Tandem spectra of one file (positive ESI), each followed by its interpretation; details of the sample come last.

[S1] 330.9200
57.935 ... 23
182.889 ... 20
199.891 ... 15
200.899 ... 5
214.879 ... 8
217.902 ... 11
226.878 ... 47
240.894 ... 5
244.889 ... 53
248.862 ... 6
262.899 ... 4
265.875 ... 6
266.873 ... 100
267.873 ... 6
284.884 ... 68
Reads as inorganic or metal-containing ion. Estimated probability 0.80. Retention 5.9 min.

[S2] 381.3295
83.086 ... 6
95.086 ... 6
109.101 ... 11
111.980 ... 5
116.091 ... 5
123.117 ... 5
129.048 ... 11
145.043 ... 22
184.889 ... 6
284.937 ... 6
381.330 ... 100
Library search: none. No confident formula. Retention 2.6 min.

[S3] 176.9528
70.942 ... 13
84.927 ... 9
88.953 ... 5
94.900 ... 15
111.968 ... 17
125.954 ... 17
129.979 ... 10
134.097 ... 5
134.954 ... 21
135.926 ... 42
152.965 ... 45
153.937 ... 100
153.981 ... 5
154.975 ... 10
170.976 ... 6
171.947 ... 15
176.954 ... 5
Reads as inorganic or metal-containing ion. Estimated probability 0.80. Retention 6.0 min.

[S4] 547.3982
57.070 ... 30 C4H9+
71.086 ... 38 C5H11+
101.130 ... 5
113.132 ... 8 C8H17+
117.014 ... 6
131.050 ... 5 C9H7O+
193.013 ... 100 C9H5O5+
204.203 ... 5
250.959 ... 5
305.138 ... 100 C17H21O5+
306.144 ... 7
474.435 ... 5
C33H55O6+; most likely C33H54O6 as [M+H]+. No structure assigned. Likely class: Benzene and substituted derivatives. Estimated probability 1.00. Retention 3.8 min.
Chance of each structure for C33H54O6 [M+H]+: Tris(2-ethylhexyl)trimellitate, CCCCC(CC)COC(=O)c1ccc(C(=O)OCC(CC)CCCC)c(C(=O)OCC(CC)CCCC)c1 (0.30) | tris(6-methylheptyl) benzene-1,2,4-tricarboxylate, CC(C)CCCCCOC(=O)c1ccc(C(=O)OCCCCCC(C)C)c(C(=O)OCCCCCC(C)C)c1 (0.12) | trioctyl benzene-1,2,4-tricarboxylate, CCCCCCCCOC(=O)c1ccc(C(=O)OCCCCCCCC)c(C(=O)OCCCCCCCC)c1 (0.11) | tris(2-ethylhexyl) benzene-1,2,3-tricarboxylate, CCCCC(CC)COC(=O)c1cccc(C(=O)OCC(CC)CCCC)c1C(=O)OCC(CC)CCCC (0.04) | tris(6-methylheptyl) benzene-1,2,3-tricarboxylate, CC(C)CCCCCOC(=O)c1cccc(C(=O)OCCCCCC(C)C)c1C(=O)OCCCCCC(C)C (0.04) | not listed (0.39)

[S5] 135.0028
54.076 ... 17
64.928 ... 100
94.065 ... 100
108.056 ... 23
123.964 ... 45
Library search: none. No confident formula. Retention 5.7 min.

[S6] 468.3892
57.070 ... 30 C4H9+
66.038 ... 5
71.086 ... 13 C5H11+
85.101 ... 25 C6H13+
89.060 ... 100
126.915 ... 7
133.086 ... 52
177.113 ... 8
180.172 ... 7
264.242 ... 8
283.175 ... 11 C12H27O7+
[M+NH4]+ of C24H50O7; a weak lead is Hexaethylene glycol monododecyl ether, CCCCCCCCCCCCOCCOCCOCCOCCOCCOCCO or something close to it. Likely class: Organooxygen compounds. Estimated probability 0.52. Retention 2.7 min.
Chance of each structure for C24H50O7 [M+NH4]+: Hexaethylene glycol monododecyl ether, CCCCCCCCCCCCOCCOCCOCCOCCOCCOCCO (0.45) | not listed (0.55)

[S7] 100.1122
55.055 ... 6 C4H7+ (C2H7N lost)
57.070 ... 71 C4H9+ (C2H5N lost)
58.066 ... 62 C3H8N+ (C3H6 lost)
59.061 ... 79
60.045 ... 28
83.086 ... 22 C6H11+ (NH3 lost)
100.112 ... 100 C6H14N+ (precursor)
C6H14N+; most likely C6H13N as [M+H]+. No structure assigned. Estimated probability 0.95. Retention 4.9 min.

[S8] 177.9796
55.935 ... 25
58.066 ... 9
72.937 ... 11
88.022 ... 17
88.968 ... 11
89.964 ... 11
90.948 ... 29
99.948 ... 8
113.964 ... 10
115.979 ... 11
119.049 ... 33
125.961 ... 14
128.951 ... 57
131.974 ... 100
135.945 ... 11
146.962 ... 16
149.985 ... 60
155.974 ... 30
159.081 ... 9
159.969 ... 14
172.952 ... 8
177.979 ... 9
Reads as inorganic or metal-containing ion. Estimated probability 0.80. Retention 0.6 min.

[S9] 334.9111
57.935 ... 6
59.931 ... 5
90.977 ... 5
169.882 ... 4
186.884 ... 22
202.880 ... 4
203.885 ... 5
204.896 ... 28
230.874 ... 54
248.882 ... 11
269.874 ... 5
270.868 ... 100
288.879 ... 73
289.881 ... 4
Reads as inorganic or metal-containing ion. Estimated probability 0.80. Retention 6.0 min.

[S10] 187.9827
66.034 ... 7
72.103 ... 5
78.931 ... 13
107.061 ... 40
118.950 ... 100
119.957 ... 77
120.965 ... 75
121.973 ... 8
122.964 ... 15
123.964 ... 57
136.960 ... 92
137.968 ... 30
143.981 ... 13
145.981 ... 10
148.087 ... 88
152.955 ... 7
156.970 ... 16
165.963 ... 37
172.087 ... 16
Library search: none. No confident formula. Retention 5.9 min.

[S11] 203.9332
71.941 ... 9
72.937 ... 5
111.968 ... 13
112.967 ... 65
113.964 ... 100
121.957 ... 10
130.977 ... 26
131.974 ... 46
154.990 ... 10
Reads as inorganic or metal-containing ion. Estimated probability 0.80. Retention 5.9 min.

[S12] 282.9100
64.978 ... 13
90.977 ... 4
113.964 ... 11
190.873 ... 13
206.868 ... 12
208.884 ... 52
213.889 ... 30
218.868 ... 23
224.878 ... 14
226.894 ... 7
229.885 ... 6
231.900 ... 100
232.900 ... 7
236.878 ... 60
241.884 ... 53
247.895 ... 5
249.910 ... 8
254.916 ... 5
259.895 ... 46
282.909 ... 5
Reads as inorganic or metal-containing ion. Estimated probability 0.80. Retention 5.9 min.

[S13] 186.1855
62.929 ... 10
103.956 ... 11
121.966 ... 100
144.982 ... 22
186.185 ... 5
Tentative composition C11H24NO+. This spectrum alone may not be enough to confirm it. Much of the strong signal is not assigned to this ion. Retention 4.3 min.

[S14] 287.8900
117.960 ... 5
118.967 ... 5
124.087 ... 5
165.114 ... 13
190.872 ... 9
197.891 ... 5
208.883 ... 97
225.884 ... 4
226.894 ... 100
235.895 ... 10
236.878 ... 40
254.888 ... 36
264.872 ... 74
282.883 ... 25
Reads as inorganic or metal-containing ion. Estimated probability 0.80. Retention 6.0 min.

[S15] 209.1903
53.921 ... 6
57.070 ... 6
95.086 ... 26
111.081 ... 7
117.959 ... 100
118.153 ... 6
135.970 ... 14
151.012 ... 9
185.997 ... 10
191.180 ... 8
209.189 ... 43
Reads as inorganic or metal-containing ion. Estimated probability 0.80. Retention 2.6 min.

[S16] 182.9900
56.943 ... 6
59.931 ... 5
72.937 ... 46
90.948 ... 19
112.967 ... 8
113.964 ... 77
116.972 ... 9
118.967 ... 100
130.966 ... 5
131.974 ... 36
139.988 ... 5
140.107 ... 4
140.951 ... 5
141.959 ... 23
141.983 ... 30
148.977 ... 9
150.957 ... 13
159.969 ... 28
Reads as inorganic or metal-containing ion. Estimated probability 0.80. Retention 2.1 min.

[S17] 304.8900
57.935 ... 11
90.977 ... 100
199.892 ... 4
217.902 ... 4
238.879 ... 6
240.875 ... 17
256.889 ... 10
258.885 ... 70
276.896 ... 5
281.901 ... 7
Reads as inorganic or metal-containing ion. Estimated probability 0.80. Retention 6.0 min.

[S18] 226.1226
90.977 ... 44
91.054 ... 100 C7H7+
148.076 ... 7 C9H10NO+ (C6H6 lost)
161.970 ... 7
181.101 ... 10 C14H13+ (CH3NO lost)
226.122 ... 12 C15H16NO+ (precursor)
Ion formula C15H16NO+; adduct and structure open. This scan alone may not settle the call. Estimated probability 0.96. Retention 2.4 min.

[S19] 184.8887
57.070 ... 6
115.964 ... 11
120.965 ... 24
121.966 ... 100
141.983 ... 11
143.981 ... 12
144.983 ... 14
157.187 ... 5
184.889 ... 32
Reads as inorganic or metal-containing ion. Estimated probability 0.80. Retention 2.6 min.

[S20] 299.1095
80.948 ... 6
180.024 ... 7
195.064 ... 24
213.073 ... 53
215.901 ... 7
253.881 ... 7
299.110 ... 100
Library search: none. No confident formula. Retention 2.1 min.

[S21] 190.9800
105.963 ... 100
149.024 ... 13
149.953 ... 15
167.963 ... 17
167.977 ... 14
Reads as inorganic or metal-containing ion. Estimated probability 0.80. Retention 2.2 min.

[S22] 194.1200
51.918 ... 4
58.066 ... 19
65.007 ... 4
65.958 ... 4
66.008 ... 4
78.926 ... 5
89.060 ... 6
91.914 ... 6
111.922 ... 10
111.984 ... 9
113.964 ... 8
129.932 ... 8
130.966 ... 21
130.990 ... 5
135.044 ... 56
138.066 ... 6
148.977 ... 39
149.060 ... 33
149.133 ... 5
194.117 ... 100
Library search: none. No confident formula. Retention 3.4 min.

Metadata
MS platform: Q Exactive
Sample metadata: run type: blank
Dataset: ONR Primary - Rat - fecal
